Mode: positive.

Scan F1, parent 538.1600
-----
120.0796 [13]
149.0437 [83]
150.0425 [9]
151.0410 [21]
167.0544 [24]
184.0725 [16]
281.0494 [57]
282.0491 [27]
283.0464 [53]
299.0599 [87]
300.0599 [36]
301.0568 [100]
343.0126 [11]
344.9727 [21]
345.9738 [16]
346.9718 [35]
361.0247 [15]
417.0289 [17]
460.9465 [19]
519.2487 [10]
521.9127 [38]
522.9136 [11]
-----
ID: Small ions: 120.0796 C8H10N+. No formula scored well. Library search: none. Retention time: 0.4 min.

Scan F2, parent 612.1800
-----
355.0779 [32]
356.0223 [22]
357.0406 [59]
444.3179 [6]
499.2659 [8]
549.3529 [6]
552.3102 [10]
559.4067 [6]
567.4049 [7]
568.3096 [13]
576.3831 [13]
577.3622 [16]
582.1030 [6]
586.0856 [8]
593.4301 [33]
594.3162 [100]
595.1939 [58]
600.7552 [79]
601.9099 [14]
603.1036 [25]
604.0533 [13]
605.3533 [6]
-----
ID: Likely siloxane background ion. A better scan would help confirm this. Retention time: 0.6 min.

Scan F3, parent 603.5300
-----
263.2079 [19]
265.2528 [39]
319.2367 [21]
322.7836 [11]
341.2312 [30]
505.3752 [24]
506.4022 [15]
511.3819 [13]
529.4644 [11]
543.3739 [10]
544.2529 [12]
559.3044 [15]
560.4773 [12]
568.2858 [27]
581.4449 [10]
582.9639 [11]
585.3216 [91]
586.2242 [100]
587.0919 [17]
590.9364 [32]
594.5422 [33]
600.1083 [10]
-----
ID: Ion formula probably C39H71O4+. Some main peaks are unassigned, so the spectrum may be mixed. Retention time: 1.0 min.

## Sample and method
Sample origin: Homo sapiens
Mass spectrometer: LTQ Orbitrap Velos
Preparation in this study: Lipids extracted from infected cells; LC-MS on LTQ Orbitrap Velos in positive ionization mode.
Strain: 2B4
Treatment: icSARS-CoV delta ORF6 mutant infection
Material: cells
Dose: MOI 5
Time: 60 h post-infection
Method: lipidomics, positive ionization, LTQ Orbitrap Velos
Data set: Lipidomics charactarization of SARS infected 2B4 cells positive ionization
